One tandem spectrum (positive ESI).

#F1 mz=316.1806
m/z 85.029  4.4 C4H5O2+, 95.049  2.3, 105.035  37.3 C7H5O+, 105.073  2.0, 106.046  2.8, 133.103  3.1, 147.120  4.6, 149.062  100.0 C9H9O2+, 150.065  12.3, 193.124  2.6, 209.064  2.6, 227.121  2.4, 255.164  2.6, 314.239  2.2
Annotation: Best ion formula, uncertain: C15H26NO6+. A better scan would help confirm this. (p = 0.88). Retention 4.6 min.

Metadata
Species: Homo sapiens
Mass spectrometer: maXis
Preparation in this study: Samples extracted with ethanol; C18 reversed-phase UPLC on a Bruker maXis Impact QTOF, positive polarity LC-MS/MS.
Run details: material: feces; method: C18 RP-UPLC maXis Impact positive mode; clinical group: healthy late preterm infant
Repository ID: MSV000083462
